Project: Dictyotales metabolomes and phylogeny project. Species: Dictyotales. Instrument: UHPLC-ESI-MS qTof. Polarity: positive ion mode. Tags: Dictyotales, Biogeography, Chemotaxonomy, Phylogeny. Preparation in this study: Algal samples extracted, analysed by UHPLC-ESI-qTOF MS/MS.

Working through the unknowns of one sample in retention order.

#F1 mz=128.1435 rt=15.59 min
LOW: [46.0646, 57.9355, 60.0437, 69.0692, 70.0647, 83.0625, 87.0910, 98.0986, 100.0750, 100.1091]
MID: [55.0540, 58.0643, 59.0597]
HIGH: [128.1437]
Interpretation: Likely formula C8H17N ([M+H]+, ion C8H18N+).

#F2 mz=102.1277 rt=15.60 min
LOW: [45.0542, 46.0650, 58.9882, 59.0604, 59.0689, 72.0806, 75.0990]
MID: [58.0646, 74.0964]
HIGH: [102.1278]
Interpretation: Likely Triethylamine, CCN(CC)CC (C6H15N, [M+H]+). Class: Organonitrogen compounds. (p = 0.82).
Peak formulas, by exact mass: 102.1278 precursor; 74.0964 C4H12N+ loss of C2H4; 72.0806 C4H10N+ loss of C2H6; 58.0646 C3H8N+ loss of C3H8; 46.0650 C2H8N+ loss of C4H8
Possible structures for C6H15N [M+H]+ (probability): Triethylamine, CCN(CC)CC: 0.82; not listed: 0.18

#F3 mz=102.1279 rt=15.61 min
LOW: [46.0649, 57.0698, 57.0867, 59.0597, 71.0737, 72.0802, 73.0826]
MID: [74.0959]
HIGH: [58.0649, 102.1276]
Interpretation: Likely Triethylamine, CCN(CC)CC (C6H15N, [M+H]+). Class: Organonitrogen compounds. (p = 0.82).
Peak formulas, by exact mass: 102.1276 precursor; 74.0959 C4H12N+ loss of C2H4; 72.0802 C4H10N+ loss of C2H6; 58.0649 C3H8N+ loss of C3H8; 46.0649 C2H8N+ loss of C4H8
Possible structures for C6H15N [M+H]+ (probability): Triethylamine, CCN(CC)CC: 0.82; not listed: 0.18

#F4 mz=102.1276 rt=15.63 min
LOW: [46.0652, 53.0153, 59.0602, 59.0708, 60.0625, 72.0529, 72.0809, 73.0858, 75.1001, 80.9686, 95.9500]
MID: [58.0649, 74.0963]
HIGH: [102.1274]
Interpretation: Likely Triethylamine, CCN(CC)CC (C6H15N, [M+H]+). Class: Organonitrogen compounds. (p = 0.82).
Peak formulas, by exact mass: 102.1274 precursor; 74.0963 C4H12N+ loss of C2H4; 72.0809 C4H10N+ loss of C2H6; 58.0649 C3H8N+ loss of C3H8; 46.0652 C2H8N+ loss of C4H8
Possible structures for C6H15N [M+H]+ (probability): Triethylamine, CCN(CC)CC: 0.82; not listed: 0.18

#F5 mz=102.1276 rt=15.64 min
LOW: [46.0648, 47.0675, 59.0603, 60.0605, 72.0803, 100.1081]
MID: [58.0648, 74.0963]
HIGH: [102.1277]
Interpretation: Likely Triethylamine, CCN(CC)CC (C6H15N, [M+H]+). Class: Organonitrogen compounds. (p = 0.82).
Peak formulas, by exact mass: 102.1277 precursor; 74.0963 C4H12N+ loss of C2H4; 72.0803 C4H10N+ loss of C2H6; 58.0648 C3H8N+ loss of C3H8; 46.0648 C2H8N+ loss of C4H8
Possible structures for C6H15N [M+H]+ (probability): Triethylamine, CCN(CC)CC: 0.82; not listed: 0.18

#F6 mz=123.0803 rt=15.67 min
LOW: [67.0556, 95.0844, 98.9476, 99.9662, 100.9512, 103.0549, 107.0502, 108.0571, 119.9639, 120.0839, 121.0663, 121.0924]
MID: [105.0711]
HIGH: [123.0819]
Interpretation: Precursor loses CO to 95.0844.

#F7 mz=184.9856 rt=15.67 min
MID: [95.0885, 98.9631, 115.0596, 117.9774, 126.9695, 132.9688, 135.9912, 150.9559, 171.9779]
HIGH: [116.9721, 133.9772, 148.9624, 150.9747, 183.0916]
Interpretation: Likely inorganic or metal-containing ion. (p = 0.65)

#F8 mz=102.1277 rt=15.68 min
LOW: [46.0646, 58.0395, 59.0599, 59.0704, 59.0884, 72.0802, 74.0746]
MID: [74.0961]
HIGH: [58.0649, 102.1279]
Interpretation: Likely Triethylamine, CCN(CC)CC (C6H15N, [M+H]+). Class: Organonitrogen compounds. (p = 0.82).
Peak formulas, by exact mass: 102.1279 precursor; 74.0961 C4H12N+ loss of C2H4; 72.0802 C4H10N+ loss of C2H6; 58.0649 C3H8N+ loss of C3H8; 46.0646 C2H8N+ loss of C4H8
Possible structures for C6H15N [M+H]+ (probability): Triethylamine, CCN(CC)CC: 0.82; not listed: 0.18

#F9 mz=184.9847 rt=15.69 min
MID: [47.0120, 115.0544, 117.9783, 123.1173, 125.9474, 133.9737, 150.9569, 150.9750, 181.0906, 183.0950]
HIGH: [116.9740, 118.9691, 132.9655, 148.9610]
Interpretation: Likely inorganic or metal-containing ion. (p = 0.65)

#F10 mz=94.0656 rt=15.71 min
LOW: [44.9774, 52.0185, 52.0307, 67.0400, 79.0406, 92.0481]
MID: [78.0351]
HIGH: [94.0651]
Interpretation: Precursor loses C3H6 to 52.0185. Small ions: 52.0185 C3H2N+.

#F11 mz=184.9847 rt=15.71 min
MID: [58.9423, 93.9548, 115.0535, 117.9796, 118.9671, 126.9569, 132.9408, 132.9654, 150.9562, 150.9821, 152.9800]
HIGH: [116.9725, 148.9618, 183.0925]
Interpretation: Likely inorganic or metal-containing ion. (p = 0.65)

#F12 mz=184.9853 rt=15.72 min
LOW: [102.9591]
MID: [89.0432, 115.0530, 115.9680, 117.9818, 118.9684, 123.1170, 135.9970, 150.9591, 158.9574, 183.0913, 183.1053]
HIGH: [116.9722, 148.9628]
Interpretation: Likely inorganic or metal-containing ion. (p = 0.65)

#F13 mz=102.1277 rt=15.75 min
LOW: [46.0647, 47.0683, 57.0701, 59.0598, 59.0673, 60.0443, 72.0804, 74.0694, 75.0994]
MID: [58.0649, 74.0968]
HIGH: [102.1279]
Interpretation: Likely Triethylamine, CCN(CC)CC (C6H15N, [M+H]+). Class: Organonitrogen compounds. (p = 0.82).
Peak formulas, by exact mass: 102.1279 precursor; 74.0968 C4H12N+ loss of C2H4; 72.0804 C4H10N+ loss of C2H6; 58.0649 C3H8N+ loss of C3H8; 46.0647 C2H8N+ loss of C4H8
Possible structures for C6H15N [M+H]+ (probability): Triethylamine, CCN(CC)CC: 0.82; not listed: 0.18

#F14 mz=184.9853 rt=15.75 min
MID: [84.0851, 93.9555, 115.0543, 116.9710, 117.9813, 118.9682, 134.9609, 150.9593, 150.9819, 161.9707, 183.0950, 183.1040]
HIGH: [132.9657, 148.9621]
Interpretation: Likely inorganic or metal-containing ion. (p = 0.65)

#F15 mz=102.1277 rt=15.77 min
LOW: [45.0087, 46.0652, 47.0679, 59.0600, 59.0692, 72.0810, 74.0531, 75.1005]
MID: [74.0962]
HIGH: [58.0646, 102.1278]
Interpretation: Likely Triethylamine, CCN(CC)CC (C6H15N, [M+H]+). Class: Organonitrogen compounds. (p = 0.82).
Peak formulas, by exact mass: 102.1278 precursor; 74.0962 C4H12N+ loss of C2H4; 72.0810 C4H10N+ loss of C2H6; 58.0646 C3H8N+ loss of C3H8; 46.0652 C2H8N+ loss of C4H8
Possible structures for C6H15N [M+H]+ (probability): Triethylamine, CCN(CC)CC: 0.82; not listed: 0.18

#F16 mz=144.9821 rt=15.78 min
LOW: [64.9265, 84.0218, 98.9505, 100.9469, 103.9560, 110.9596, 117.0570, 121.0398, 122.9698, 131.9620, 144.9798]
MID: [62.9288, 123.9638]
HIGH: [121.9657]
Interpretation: Likely inorganic or metal-containing ion. (p = 0.80)

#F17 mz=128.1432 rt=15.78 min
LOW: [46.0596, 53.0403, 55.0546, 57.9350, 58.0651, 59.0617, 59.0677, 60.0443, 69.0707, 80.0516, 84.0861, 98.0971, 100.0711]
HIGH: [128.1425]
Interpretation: Ion formula C8H18N+; adduct and structure open. A better scan would help confirm this.

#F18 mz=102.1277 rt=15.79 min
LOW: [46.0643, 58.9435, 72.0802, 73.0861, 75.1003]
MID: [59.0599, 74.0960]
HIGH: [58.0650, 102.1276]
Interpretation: Likely Triethylamine, CCN(CC)CC (C6H15N, [M+H]+). Class: Organonitrogen compounds. (p = 0.82).
Peak formulas, by exact mass: 102.1276 precursor; 74.0960 C4H12N+ loss of C2H4; 72.0802 C4H10N+ loss of C2H6; 58.0650 C3H8N+ loss of C3H8; 46.0643 C2H8N+ loss of C4H8
Possible structures for C6H15N [M+H]+ (probability): Triethylamine, CCN(CC)CC: 0.82; not listed: 0.18

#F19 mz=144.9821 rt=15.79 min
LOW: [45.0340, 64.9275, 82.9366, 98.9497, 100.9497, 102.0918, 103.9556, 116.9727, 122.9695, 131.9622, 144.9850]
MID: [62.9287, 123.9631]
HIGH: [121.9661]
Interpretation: Likely inorganic or metal-containing ion. (p = 0.80)

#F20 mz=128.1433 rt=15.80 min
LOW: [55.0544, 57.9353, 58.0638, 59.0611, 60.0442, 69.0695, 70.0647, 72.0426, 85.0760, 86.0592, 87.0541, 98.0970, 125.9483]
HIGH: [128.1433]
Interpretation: Ion formula C8H18N+; adduct and structure open. A better scan would help confirm this.

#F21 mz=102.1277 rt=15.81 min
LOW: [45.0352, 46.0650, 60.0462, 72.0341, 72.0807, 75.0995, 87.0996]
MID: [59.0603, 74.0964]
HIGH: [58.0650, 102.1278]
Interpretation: Likely Triethylamine, CCN(CC)CC (C6H15N, [M+H]+). Class: Organonitrogen compounds. (p = 0.82).
Peak formulas, by exact mass: 102.1278 precursor; 74.0964 C4H12N+ loss of C2H4; 72.0807 C4H10N+ loss of C2H6; 58.0650 C3H8N+ loss of C3H8; 46.0650 C2H8N+ loss of C4H8
Possible structures for C6H15N [M+H]+ (probability): Triethylamine, CCN(CC)CC: 0.82; not listed: 0.18

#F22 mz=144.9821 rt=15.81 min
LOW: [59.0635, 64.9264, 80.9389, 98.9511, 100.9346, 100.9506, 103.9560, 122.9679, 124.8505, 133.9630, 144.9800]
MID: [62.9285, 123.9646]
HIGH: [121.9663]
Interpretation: Likely inorganic or metal-containing ion. (p = 0.80)

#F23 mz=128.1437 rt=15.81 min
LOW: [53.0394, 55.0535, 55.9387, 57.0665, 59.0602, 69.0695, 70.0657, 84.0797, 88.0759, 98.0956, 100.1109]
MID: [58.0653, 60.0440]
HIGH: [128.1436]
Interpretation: Likely formula C8H17N ([M+H]+, ion C8H18N+). (p = 0.83).
Peak formulas, by exact mass: 128.1436 precursor; 98.0956 C6H12N+ loss of C2H6; 84.0797 C5H10N+ loss of C3H8; 70.0657 C4H8N+ loss of C4H10; 69.0695 C5H9+ loss of C3H9N; 58.0653 C3H8N+ loss of C5H10; 55.0535 C4H7+ loss of C4H11N; 53.0394 C4H5+ loss of C4H13N

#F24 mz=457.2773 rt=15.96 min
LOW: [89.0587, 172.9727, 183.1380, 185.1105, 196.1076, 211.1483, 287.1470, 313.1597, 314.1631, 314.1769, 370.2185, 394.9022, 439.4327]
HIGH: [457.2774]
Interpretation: Best ion formula, uncertain: C22H42NaO8+.

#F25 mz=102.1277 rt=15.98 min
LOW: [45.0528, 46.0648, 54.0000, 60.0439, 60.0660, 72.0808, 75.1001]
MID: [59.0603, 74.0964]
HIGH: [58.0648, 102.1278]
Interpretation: Likely Triethylamine, CCN(CC)CC (C6H15N, [M+H]+). Class: Organonitrogen compounds. (p = 0.82).
Peak formulas, by exact mass: 102.1278 precursor; 74.0964 C4H12N+ loss of C2H4; 72.0808 C4H10N+ loss of C2H6; 58.0648 C3H8N+ loss of C3H8; 46.0648 C2H8N+ loss of C4H8
Possible structures for C6H15N [M+H]+ (probability): Triethylamine, CCN(CC)CC: 0.82; not listed: 0.18

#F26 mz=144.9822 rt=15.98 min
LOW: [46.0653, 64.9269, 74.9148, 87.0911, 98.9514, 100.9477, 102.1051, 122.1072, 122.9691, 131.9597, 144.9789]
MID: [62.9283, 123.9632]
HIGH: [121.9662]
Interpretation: Likely inorganic or metal-containing ion. (p = 0.80)

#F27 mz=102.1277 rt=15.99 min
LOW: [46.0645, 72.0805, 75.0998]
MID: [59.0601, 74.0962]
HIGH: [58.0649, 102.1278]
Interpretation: Likely Triethylamine, CCN(CC)CC (C6H15N, [M+H]+). Class: Organonitrogen compounds. (p = 0.82).
Peak formulas, by exact mass: 102.1278 precursor; 74.0962 C4H12N+ loss of C2H4; 72.0805 C4H10N+ loss of C2H6; 58.0649 C3H8N+ loss of C3H8; 46.0645 C2H8N+ loss of C4H8
Possible structures for C6H15N [M+H]+ (probability): Triethylamine, CCN(CC)CC: 0.82; not listed: 0.18

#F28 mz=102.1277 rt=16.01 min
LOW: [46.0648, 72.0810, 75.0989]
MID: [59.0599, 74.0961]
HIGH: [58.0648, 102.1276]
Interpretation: Likely Triethylamine, CCN(CC)CC (C6H15N, [M+H]+). Class: Organonitrogen compounds. (p = 0.82).
Peak formulas, by exact mass: 102.1276 precursor; 74.0961 C4H12N+ loss of C2H4; 72.0810 C4H10N+ loss of C2H6; 58.0648 C3H8N+ loss of C3H8; 46.0648 C2H8N+ loss of C4H8
Possible structures for C6H15N [M+H]+ (probability): Triethylamine, CCN(CC)CC: 0.82; not listed: 0.18

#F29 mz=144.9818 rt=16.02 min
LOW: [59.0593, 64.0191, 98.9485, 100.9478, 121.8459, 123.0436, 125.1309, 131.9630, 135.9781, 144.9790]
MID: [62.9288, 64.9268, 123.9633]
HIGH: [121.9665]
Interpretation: Likely inorganic or metal-containing ion. (p = 0.80)
